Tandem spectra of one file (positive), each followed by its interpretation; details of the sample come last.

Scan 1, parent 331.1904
81.0706 353 C6H9+
93.0704 353 C7H9+
95.0860 440 C7H11+
107.0861 319 C8H11+
121.1015 423 C9H13+
277.2162 522
295.2267 891
313.1438 324
313.1803 489 C20H25O3+ loss of H2O
331.1910 999 C20H27O4+ (precursor)
Interpretation: Ion formula C20H27O4+; adduct and structure open. Confidence 1.00. Retention time: 8.1 min.

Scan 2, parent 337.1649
83.0498 721 C5H7O+
109.0652 395 C7H9O+
153.0548 770 C8H9O3+
193.1224 440 C12H17O2+
219.1014 490 C13H15O3+
237.1101 872
301.1431 362
319.1538 549
319.1909 396
337.1663 999 C18H25O6+ (precursor)
Interpretation: Ion C18H25O6+, likely [M+H]+ of C18H24O6; structure open. Confidence 0.86. Retention time: 8.1 min.

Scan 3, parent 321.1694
107.0858 283 C8H11+
159.1168 270 C12H15+
173.1328 319 C13H17+
257.1541 405 C17H21O2+ loss of CH2O2 + H2O
275.1649 359 C17H23O3+ loss of CH2O2
285.1492 274 C18H21O3+ loss of 2 H2O
303.1594 560 C18H23O4+ loss of H2O
303.1956 372
304.1618 305
321.1692 999 C18H25O5+ (precursor)
Interpretation: Ion C18H25O5+, likely [M+H]+ of C18H24O5; structure open. Confidence 0.89. Retention time: 8.7 min.

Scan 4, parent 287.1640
171.1171 138 C13H15+
185.1323 143 C14H17+
227.1430 211 C16H19O+ loss of C2H4O2
241.1585 329 C17H21O+ loss of CH2O2
241.2354 279
242.2385 999
254.9649 214
269.1179 148
269.1539 322 C18H21O2+ loss of H2O
287.1644 830 C18H23O3+ (precursor)
Interpretation: Ion formula C18H23O3+; adduct and structure open. Confidence 0.99. Retention time: 8.7 min.

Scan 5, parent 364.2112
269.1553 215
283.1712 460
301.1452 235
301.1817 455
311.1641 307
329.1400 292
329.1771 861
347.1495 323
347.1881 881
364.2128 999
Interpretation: Ion C20H30NO5+, likely [M+NH4]+ of C20H26O5; structure open. Retention time: 8.3 min.

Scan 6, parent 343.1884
83.0862 406 C6H11+
89.0603 118 C4H9O2+
98.9847 999 H4O4P+
101.0966 328 C6H13O+
125.0001 319 C2H6O4P+
143.0105 775 C2H8O5P+
187.0365 73 C4H12O6P+
199.0731 258 C6H16O5P+
243.0993 845 C8H20O6P+
343.1894 237 C14H32O7P+ (precursor)
Interpretation: Tentatively bis(2-butoxyethyl) 2-hydroxyethyl phosphate, CCCCOCCOP(=O)(OCCO)OCCOCCCC (C14H31O7P, [M+H]+). Confidence 0.63. Retention time: 8.2 min.
Structure candidates for C14H31O7P [M+H]+, most likely first: bis(2-butoxyethyl) 2-hydroxyethyl phosphate, CCCCOCCOP(=O)(OCCO)OCCOCCCC 63% | CCCCOCCOCCOP(=O)(O)OCCOCCCC (in silico) 5% | other 32%

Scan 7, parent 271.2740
109.1015 21
183.1743 25
240.2320 999 C15H30NO+ loss of CH5N
254.2477 137 C16H32NO+ loss of NH3
271.2742 303 C16H35N2O+ (precursor)
Interpretation: [M+H]+ of C16H34N2O; a weak lead is N-[3-(methylamino)propyl]dodecanamide, CCCCCCCCCCCC(=O)NCCCNC or something close to it. Confidence 0.67. Retention time: 8.6 min.
Structure candidates for C16H34N2O [M+H]+, most likely first: N-[3-(methylamino)propyl]dodecanamide, CCCCCCCCCCCC(=O)NCCCNC 67% | other 33%

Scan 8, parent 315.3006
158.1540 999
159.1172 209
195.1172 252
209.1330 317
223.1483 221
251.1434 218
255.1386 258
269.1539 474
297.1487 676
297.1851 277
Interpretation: The ion at 158.1540 would be the monomer if this is a proton-bound dimer. By mass alone: 158.1540 C9H20NO+. Formula: undetermined. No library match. Retention time: 8.1 min.

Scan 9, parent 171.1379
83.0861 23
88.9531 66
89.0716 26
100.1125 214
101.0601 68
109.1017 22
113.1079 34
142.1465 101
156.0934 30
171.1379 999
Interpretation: Ion C10H19O2+, likely [M+H]+ of C10H18O2; structure open. Retention time: 8.6 min.

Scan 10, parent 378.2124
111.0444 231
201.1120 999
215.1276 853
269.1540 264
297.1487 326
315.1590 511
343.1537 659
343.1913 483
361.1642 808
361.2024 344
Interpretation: Best ion formula, uncertain: C17H32NO8+. Much of the strong signal is not assigned to this ion. Retention time: 8.1 min.

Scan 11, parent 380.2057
95.0860 370 C7H11+
169.1584 333 C11H21O+
271.1692 450 C18H23O2+
299.1642 796 C19H23O3+ loss of CH7NO3
299.2005 387
317.1748 876 C19H25O4+ loss of CH5NO2
327.1589 308
345.1695 999
345.2068 469
363.1801 874
Interpretation: Ion C20H30NO6+, likely [M+NH4]+ of C20H26O6; structure open. Confidence 0.94. Retention time: 8.6 min.

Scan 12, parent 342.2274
76.0400 460 C2H6NO2+
95.0860 740 C7H11+
97.1017 501 C7H13+
125.0963 675 C8H13O+
171.1018 442 C9H15O3+
182.1176 562 C10H16NO2+
189.1122 999 C9H17O4+
200.1282 394 C10H18NO3+
249.1849 829 C16H25O2+ loss of C2H7NO3
268.1906 431 C15H26NO3+ loss of C3H6O2
Interpretation: A weak lead: FA 16:2;O2 amide of glycine, C18H31NO5, [M+H]+. Confidence 0.55. Retention time: 8.2 min.

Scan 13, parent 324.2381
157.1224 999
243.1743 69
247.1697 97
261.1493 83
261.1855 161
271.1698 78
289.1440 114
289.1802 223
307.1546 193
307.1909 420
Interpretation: Ion C15H34NO6+, likely [M+NH4]+ of C15H30O6; structure open. Much of the strong signal is not assigned to this ion. Retention time: 8.2 min.

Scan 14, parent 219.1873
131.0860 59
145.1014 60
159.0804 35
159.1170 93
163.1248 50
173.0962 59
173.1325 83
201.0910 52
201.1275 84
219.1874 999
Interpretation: Losses from the precursor: C4H8 to 163.1248. By mass alone: 173.1325 C13H17+, 159.1170 C12H15+, 145.1014 C11H13+, 131.0860 C10H11+. Formula: undetermined. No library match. Retention time: 8.3 min.

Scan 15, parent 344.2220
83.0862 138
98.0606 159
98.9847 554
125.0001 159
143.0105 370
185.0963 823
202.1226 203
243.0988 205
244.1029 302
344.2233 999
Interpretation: Ion C21H30NO3+, likely [M+H]+ of C21H29NO3; structure open. Retention time: 8.2 min.

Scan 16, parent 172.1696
116.1073 224 C6H14NO+ loss of C4H8
130.1591 223 C8H20N+ loss of C2H2O
172.1696 999 C10H22NO+ (precursor)
Interpretation: Ion C10H22NO+, likely [M+H]+ of C10H21NO; structure open. Likely class: Carboxylic acids and derivatives. Confidence 0.99. Retention time: 8.3 min.
Structure candidates for C10H21NO [M+H]+, most likely first: N,N-Dibutylacetamide, CCCCN(CCCC)C(C)=O 39% | other 61%

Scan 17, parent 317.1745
119.0858 157 C9H11+
171.1170 162 C13H15+
197.1328 145 C15H17+
211.1483 177 C16H19+
253.1589 162 C18H21O+ loss of CH2O2 + H2O
257.1530 212
271.1699 416 C18H23O2+ loss of CH2O2
281.1537 146 C19H21O2+ loss of 2 H2O
299.1648 412 C19H23O3+ loss of H2O
317.1752 999 C19H25O4+ (precursor)
Interpretation: Ion C19H25O4+, likely [M+H]+ of C19H24O4; structure open. Confidence 0.75. Retention time: 8.6 min.

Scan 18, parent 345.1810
98.0605 136 C5H8NO+
135.0806 999 C9H11O+
173.0962 114 C12H13O+
185.0962 311 C13H13O+
186.0996 422
203.1265 86
234.1126 534 C13H16NO3+
274.1678 113 C16H22N2O2+•
299.1641 112
327.1595 142
Interpretation: Ion C19H25N2O4+, likely [M+H]+ of C19H24N2O4; structure open. Confidence 0.78. Retention time: 8.1 min.

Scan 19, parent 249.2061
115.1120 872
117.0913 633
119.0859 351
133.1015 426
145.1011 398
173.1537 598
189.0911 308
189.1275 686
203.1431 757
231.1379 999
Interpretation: Best ion formula, uncertain: C13H29O4+. This scan alone may not settle the call. Retention time: 8.1 min.

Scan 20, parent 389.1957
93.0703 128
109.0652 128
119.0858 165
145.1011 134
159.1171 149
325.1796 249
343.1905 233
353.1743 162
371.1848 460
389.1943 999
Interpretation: Losses from the precursor: CH2O2 to 343.1905, CH2O2 + H2O to 325.1796. By mass alone: 159.1171 C12H15+, 145.1011 C11H13+, 119.0858 C9H11+, 109.0652 C7H9O+, 93.0703 C7H9+. Formula: undetermined. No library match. Retention time: 8.3 min.

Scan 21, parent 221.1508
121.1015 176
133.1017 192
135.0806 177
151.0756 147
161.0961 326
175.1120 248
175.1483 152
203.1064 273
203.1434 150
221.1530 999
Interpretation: Best ion formula, uncertain: C12H22NaO2+. This scan alone may not settle the call. Retention time: 8.7 min.

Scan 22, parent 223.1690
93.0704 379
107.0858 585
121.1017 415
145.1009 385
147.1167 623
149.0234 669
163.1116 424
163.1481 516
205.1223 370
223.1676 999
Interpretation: Losses from the precursor: C2H4O2 to 163.1481. By mass alone: 163.1481 C12H19+, 121.1017 C9H13+, 107.0858 C8H11+, 93.0704 C7H9+. Formula: undetermined. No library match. Retention time: 8.6 min.

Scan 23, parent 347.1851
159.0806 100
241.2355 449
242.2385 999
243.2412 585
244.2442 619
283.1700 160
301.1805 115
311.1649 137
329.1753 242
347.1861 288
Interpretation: Ion formula C20H27O5+; adduct and structure open. This scan alone may not settle the call. Much of the strong signal is not assigned to this ion. Retention time: 8.5 min.

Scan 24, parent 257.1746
95.0860 284 C7H11+
109.1015 204 C8H13+
119.0858 379 C9H11+
133.1013 205 C10H13+
137.0962 229 C9H13O+
175.1482 747 C13H19+ loss of CH6O4
193.1588 344 C13H21O+ loss of CH2O2 + H2O
203.1431 197 C14H19O+ loss of 3 H2O
221.1536 309 C14H21O2+ loss of 2 H2O
257.1748 999 C14H25O4+ (precursor)
Interpretation: Ion C14H25O4+, likely [M+H]+ of C14H24O4; structure open. Confidence 0.96. Retention time: 8.6 min.

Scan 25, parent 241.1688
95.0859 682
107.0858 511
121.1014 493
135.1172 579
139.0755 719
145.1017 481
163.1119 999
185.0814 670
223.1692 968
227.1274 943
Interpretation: By mass alone: 145.1017 C11H13+, 135.1172 C10H15+, 121.1014 C9H13+, 107.0858 C8H11+, 95.0859 C7H11+. Formula: undetermined. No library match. Retention time: 8.6 min.

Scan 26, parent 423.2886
95.0860 85 C7H11+
105.0703 85 C8H9+
119.0860 103 C9H11+
121.1015 90 C9H13+
135.0808 80 C9H11O+
145.1013 76 C11H13+
173.0965 82 C12H13O+
240.2321 999 C15H30NO+
387.1784 75
388.1820 84
Interpretation: Likely CCCCCCCCCCCC(=O)NCCC[N+](C)(C)CC(O)CS(=O)(=O)[O-] or a close isomer (C20H42N2O5S, [M+H]+). Confidence 0.71. Retention time: 8.5 min.
Structure candidates for C20H42N2O5S [M+H]+, most likely first: CCCCCCCCCCCC(=O)NCCC[N+](C)(C)CC(O)CS(=O)(=O)[O-] 71% | other 29%

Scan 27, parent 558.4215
97.0655 42 C6H9O+
99.0811 43 C6H11O+
101.0965 44 C6H13O+
107.0859 28
115.0759 126 C6H11O2+
117.0914 999 C6H13O2+
175.1331 406 C9H19O3+
233.1746 152 C12H25O4+
291.2166 26
541.3956 29
Interpretation: Tentatively PPG (9), CC(O)COC(C)COC(C)COC(C)COC(C)COC(C)COC(C)COC(C)COC(C)CO (C27H56O10, [M+NH4]+). Confidence 0.66. Retention time: 8.4 min.
Structure candidates for C27H56O10 [M+NH4]+, most likely first: PPG (9), CC(O)COC(C)COC(C)COC(C)COC(C)COC(C)COC(C)COC(C)COC(C)CO 66% | other 34%

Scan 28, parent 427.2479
217.0864 21
240.2322 142
296.1900 70
310.2052 22
314.2009 32
353.2466 58
355.2634 168 C24H35O2+ loss of C2O3
381.2425 999 C25H33O3+ loss of CH2O2
399.2531 195 C25H35O4+ loss of CO
427.2516 126 C26H35O5+ (precursor)
Interpretation: Best ion formula, uncertain: C26H35O5+. This scan alone may not settle the call. Confidence 0.87. Retention time: 8.6 min.

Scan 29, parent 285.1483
95.0860 145 C7H11+
97.0289 242 C5H5O2+
109.1017 124 C8H13+
121.1012 143 C9H13+
183.1167 129 C14H15+
225.1280 173 C16H17O+ loss of C2H4O2
239.1435 143 C17H19O+ loss of CH2O2
240.2323 999
267.1391 198 C18H19O2+ loss of H2O
285.1487 664 C18H21O3+ (precursor)
Interpretation: Ion formula C18H21O3+; adduct and structure open. Confidence 0.99. Retention time: 8.6 min.

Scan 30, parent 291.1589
119.0857 290 C9H11+
145.1014 284 C11H13+
171.1170 346 C13H15+
185.1329 338 C14H17+
227.1429 319 C16H19O+ loss of CH2O2 + H2O
231.1378 352 C15H19O2+ loss of C2H4O2
245.1538 682 C16H21O2+ loss of CH2O2
273.1493 572 C17H21O3+ loss of H2O
273.1853 839
291.1593 999 C17H23O4+ (precursor)
Interpretation: Ion formula C17H23O4+; adduct and structure open. Confidence 1.00. Retention time: 8.6 min.

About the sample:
Source given for the study: environmental samples
Mass spectrometer: Q Exactive
Preparation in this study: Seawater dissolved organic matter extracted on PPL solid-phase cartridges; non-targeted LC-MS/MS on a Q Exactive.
Extract: PPL solid-phase extraction
Material: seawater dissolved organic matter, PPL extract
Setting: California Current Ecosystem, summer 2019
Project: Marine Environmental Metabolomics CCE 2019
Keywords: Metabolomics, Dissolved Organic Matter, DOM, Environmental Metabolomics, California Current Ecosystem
